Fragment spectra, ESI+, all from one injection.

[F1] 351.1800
dominant (>50%): m/z 203.1067 [C13H15O2+]	213.0910	217.1224 [C14H17O2+]	231.1019 [C14H15O3+]	231.1380 [C15H19O2+]	245.1175 [C15H17O3+]	245.1540 [C16H21O2+]	259.0971	259.1328 [C16H19O3+ loss of C3H8O3]	273.1124 [C16H17O4+ loss of C3H10O2]	273.1486 [C17H21O3+ loss of C2H6O3]	291.1226 [C16H19O5+ loss of C3H8O]	291.1592 [C17H23O4+ loss of C2H4O2]	301.1436 [C18H21O4+ loss of CH6O2]	305.1385 [C17H21O5+ loss of C2H6O]	319.1166	319.1532	333.1694 [C19H25O5+ loss of H2O]	351.1786 [C19H27O6+ (precursor)]
major (15-50%): m/z 277.1074 [C15H17O5+ loss of C4H10O]	305.1749 [C18H25O4+ loss of CH2O2]	333.1334
Interpretation: Ion C19H27O6+, likely [M+H]+ of C19H26O6; structure open. Elutes at 16.0 min.

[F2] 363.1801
dominant (>50%): m/z 285.1487 [C18H21O3+ loss of C2H6O3]	331.1530	345.1697 [C20H25O5+ loss of H2O]	363.1801 [C20H27O6+ (precursor)]
major (15-50%): m/z 215.1070 [C14H15O2+]	229.1225 [C15H17O2+]	243.1019 [C15H15O3+]	243.1381 [C16H19O2+]	253.1224 [C17H17O2+]	257.1174 [C16H17O3+]	257.1536 [C17H21O2+]	271.1333 [C17H19O3+ loss of C3H8O3]	285.1118 [C17H17O4+ loss of C3H10O2]	289.1440 [C17H21O4+ loss of C3H6O2]	299.1643 [C19H23O3+ loss of CH2O2 + H2O]	303.1225 [C17H19O5+ loss of C3H8O]	303.1585 [C18H23O4+ loss of C2H4O2]	313.1433 [C19H21O4+ loss of CH6O2]	317.1382 [C18H21O5+ loss of C2H6O]	317.1743 [C19H25O4+ loss of CH2O2]	327.1593 [C20H23O4+ loss of 2 H2O]	331.1168
Interpretation: Ion C20H27O6+, likely [M+H]+ of C20H26O6; structure open. Elutes at 16.1 min.

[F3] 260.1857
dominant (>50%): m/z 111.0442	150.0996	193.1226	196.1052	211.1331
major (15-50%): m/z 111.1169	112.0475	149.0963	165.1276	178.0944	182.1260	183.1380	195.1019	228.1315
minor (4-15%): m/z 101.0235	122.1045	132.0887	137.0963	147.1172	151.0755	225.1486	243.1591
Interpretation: Ion C13H26NO4+, likely [M+NH4]+ of C13H22O4; structure open. Much of the strong signal is not assigned to this ion. Elutes at 16.2 min.

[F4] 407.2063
dominant (>50%): m/z 269.1176	283.1332	287.1283 [C17H19O4+]	301.1436 [C18H21O4+]	315.1223	315.1588 [C19H23O4+ loss of C3H8O3]	329.1389 [C19H21O5+ loss of C3H10O2]	329.1741 [C20H25O4+ loss of C2H6O3]	347.1479	357.1335	357.1702 [C21H25O5+ loss of CH6O2]	375.1435	389.1600	407.2057 [C22H31O7+ (precursor)]
major (15-50%): m/z 227.1066 [C15H15O2+]	241.1223 [C16H17O2+]	269.1539 [C18H21O2+]	273.1123 [C16H17O4+]	297.1126	343.1542 [C20H23O5+ loss of C2H8O2]	361.1631	389.1940
Interpretation: Ion C22H31O7+, likely [M+H]+ of C22H30O7; structure open. Elutes at 16.2 min.

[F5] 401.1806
dominant (>50%): m/z 167.0705 [C9H11O3+]	189.0910 [C12H13O2+]	217.0862 [C13H13O3+]	235.0967 [C13H15O4+]	249.1129 [C14H17O4+]	313.0912 [C14H17O8+ loss of C5H12O]
major (15-50%): m/z 175.0757 [C11H11O2+]	207.0653 [C11H11O4+]	207.1014 [C12H15O3+]	231.1023	235.0603	267.0863 [C13H15O6+]	273.1118 [C16H17O4+]	277.1076	285.0973 [C13H17O7+]	291.1224 [C16H19O5+]	295.1176 [C15H19O6+]	309.0961	309.1327 [C16H21O6+ loss of C3H8O3]	323.1458	327.1422	341.1595 [C17H25O7+ loss of C2H4O2]
Interpretation: Ion C19H29O9+, likely [M+H]+ of C19H28O9; structure open. Elutes at 16.2 min.

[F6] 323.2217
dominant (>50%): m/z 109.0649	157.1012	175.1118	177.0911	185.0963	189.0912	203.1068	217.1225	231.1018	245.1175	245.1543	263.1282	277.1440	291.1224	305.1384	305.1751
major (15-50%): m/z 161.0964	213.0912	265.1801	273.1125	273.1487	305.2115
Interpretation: Ion formula C19H31O4+; adduct and structure open. This scan alone may not settle the call. Elutes at 16.3 min.

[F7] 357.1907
dominant (>50%): m/z 167.0703 [C9H11O3+]	177.0911 [C11H13O2+]	191.1064 [C12H15O2+]	205.0862	219.1020	229.1225 [C15H17O2+]	233.1175	247.0970	247.1333 [C15H19O3+]	261.1490 [C16H21O3+ loss of C2H8O4]	265.1072	275.1277 [C16H19O4+ loss of C2H10O3]	279.1227 [C15H19O5+ loss of C3H10O2]	297.1333 [C15H21O6+ loss of C3H8O]	307.1536 [C17H23O5+ loss of CH6O2]	325.1278
major (15-50%): m/z 187.0755 [C12H11O2+]	209.1174 [C12H17O3+]	237.1124 [C13H17O4+]	275.0913	293.1022	297.1499
Interpretation: Ion C18H29O7+, likely [M+H]+ of C18H28O7; structure open. Elutes at 16.3 min.

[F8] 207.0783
dominant (>50%): m/z 93.0700 [C7H9+]
major (15-50%): m/z 111.0806 [C7H11O+ loss of C3H5KO]	165.1276	193.0629 [C9H14KO2+ loss of CH2]
minor (4-15%): m/z 95.0856 [C7H11+]	105.0700 [C8H9+]	109.0649 [C7H9O+ loss of C3H7KO]	119.0857 [C9H11+ loss of CH5KO2]	121.1013 [C9H13+ loss of CH3KO2]	129.0466	133.1013 [C10H13+ loss of H3KO2]	139.0755 [C8H11O2+ loss of C2H5K]	147.0806	147.1170	149.0963 [C10H13O+ loss of H3KO]	161.0961	161.1326	171.1168	175.0523 [C9H12KO+ loss of CH4O]	175.0759	189.0912	189.1276
Interpretation: Ion C10H16KO2+, likely [M+K]+ of C10H16O2; structure open. Another ion of the same compound would help confirm this. Elutes at 16.4 min.

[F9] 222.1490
dominant (>50%): m/z 181.1225 [C11H17O2+ loss of C2H3N]
minor (4-15%): m/z 135.1169 [C10H15+ loss of C3H5NO2]	162.0915 [C10H12NO+ loss of C3H8O]	163.1119 [C11H15O+ loss of C2H5NO]	190.0865	194.1178 [C11H16NO2+ loss of C2H4]	222.1475 [C13H20NO2+ (precursor)]
trace (<4%): m/z 87.0441
Interpretation: Tentative composition C13H20NO2+. Elutes at 16.4 min.

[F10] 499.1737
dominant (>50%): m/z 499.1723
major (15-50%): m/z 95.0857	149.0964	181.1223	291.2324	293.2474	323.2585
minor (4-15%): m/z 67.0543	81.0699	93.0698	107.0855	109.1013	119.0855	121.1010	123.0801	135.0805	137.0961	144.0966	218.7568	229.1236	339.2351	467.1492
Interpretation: Low-mass fragments fit 149.0964 C10H13O+, 137.0961 C9H13O+, 135.0805 C9H11O+, 123.0801 C8H11O+, 121.1010 C9H13+, 119.0855 C9H11+, 109.1013 C8H13+, 107.0855 C8H11+, 95.0857 C7H11+, 93.0698 C7H9+, 81.0699 C6H9+, 67.0543 C5H7+. Formula candidates: C24H36O5PS2+ 0.42. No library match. Elutes at 16.4 min.

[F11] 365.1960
dominant (>50%): m/z 181.1223 [C11H17O2+]	199.1116 [C14H15O+]	217.1227 [C14H17O2+]	227.1070	231.1019 [C14H15O3+]	245.1175 [C15H17O3+]	259.1334 [C16H19O3+]	269.1537 [C18H21O2+ loss of C2H8O4]	273.1121	273.1486 [C17H21O3+ loss of C3H8O3]	287.1280 [C17H19O4+ loss of C3H10O2]	287.1641 [C18H23O3+ loss of C2H6O3]	291.1230 [C16H19O5+ loss of C4H10O]	305.1381 [C17H21O5+ loss of C3H8O]	315.1231	315.1587 [C19H23O4+ loss of CH6O2]	319.1545 [C18H23O5+ loss of C2H6O]	333.1331	333.1686	347.1483	347.1852 [C20H27O5+ loss of H2O]	365.1950 [C20H29O6+ (precursor)]
Interpretation: Ion C20H29O6+, likely [M+H]+ of C20H28O6; structure open. Elutes at 16.4 min.

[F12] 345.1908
dominant (>50%): m/z 271.1543 [C14H23O5+ loss of C3H6O2]
major (15-50%): m/z 195.1383 [C12H19O2+]	225.1487 [C13H21O3+]	227.1645 [C13H23O3+]	285.1487	285.1696 [C15H25O5+ loss of C2H4O2]	313.1440
minor (4-15%): m/z 139.0756 [C8H11O2+]	171.1020 [C9H15O3+]	193.0864	197.0811 [C10H13O4+]	211.1121 [C15H15O+]	221.0811	225.1279 [C16H17O+]	239.1070	243.1383 [C16H19O2+]	257.1540	267.1021	267.1371	285.1113	299.1655	327.1589
Interpretation: Ion C17H29O7+, likely [M+H]+ of C17H28O7; structure open. Elutes at 16.5 min.

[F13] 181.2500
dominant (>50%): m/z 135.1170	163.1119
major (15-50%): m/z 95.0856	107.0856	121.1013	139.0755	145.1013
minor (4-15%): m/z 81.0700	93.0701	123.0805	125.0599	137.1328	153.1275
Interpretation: Formula: undetermined. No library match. Elutes at 16.5 min.

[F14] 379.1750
dominant (>50%): m/z 287.1281 [C17H19O4+ loss of C3H8O3]	301.1439 [C18H21O4+ loss of C2H6O3]	319.1533 [C18H23O5+ loss of C2H4O2]	347.1479	379.1742 [C20H27O7+ (precursor)]
major (15-50%): m/z 199.1117 [C14H15O+]	213.1278 [C15H17O+]	227.1070 [C15H15O2+]	241.1225 [C16H17O2+]	245.1172 [C15H17O3+]	255.1382 [C17H19O2+]	259.1333 [C16H19O3+]	269.1176 [C17H17O3+]	273.1124 [C16H17O4+]	273.1486 [C17H21O3+]	283.1331 [C18H19O3+ loss of C2H8O4]	315.1597 [C19H23O4+ loss of CH2O2 + H2O]	329.1385 [C19H21O5+ loss of CH6O2]	329.1752	333.1696 [C19H25O5+ loss of CH2O2]	361.1646 [C20H25O6+ loss of H2O]	361.2010
Interpretation: Ion C20H27O7+, likely [M+H]+ of C20H26O7; structure open. Elutes at 16.5 min.

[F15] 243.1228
dominant (>50%): m/z 127.0754 [C7H11O2+]	133.1013 [C10H13+]	165.1275 [C11H17O+ loss of CH2O4]	179.1068 [C11H15O2+ loss of CH2O2 + H2O]	193.1225	211.1330
major (15-50%): m/z 79.0543 [C6H7+]	105.0700 [C8H9+]	109.0648 [C7H9O+]	123.0805 [C8H11O+]	133.0649 [C9H9O+]	147.1169 [C11H15+ loss of CH4O5]	151.0755 [C9H11O2+ loss of C3H8O3]	151.1119 [C10H15O+ loss of C2H4O4]	161.0962 [C11H13O+ loss of CH6O4]	165.0912 [C10H13O2+ loss of C2H6O3]
minor (4-15%): m/z 71.0492 [C4H7O+]	91.0542 [C7H7+]	107.0856 [C8H11+]	119.0855 [C9H11+]	183.1018 [C10H15O3+ loss of C2H4O2]	225.1484
Interpretation: Ion C12H19O5+, likely [M+H]+ of C12H18O5; structure open. Elutes at 16.6 min.

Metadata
Listed for the study as a whole: Synechococcus, environmental samples
Instrument: Q Exactive HF
Preparation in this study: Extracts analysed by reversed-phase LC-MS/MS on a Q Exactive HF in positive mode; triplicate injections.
Method: positive mode LC-MS/MS, Q Exactive HF
Dataset: DOM Interlab-LCMS 2021 - Lab24
Tags: InterLab Study, DOM
MassIVE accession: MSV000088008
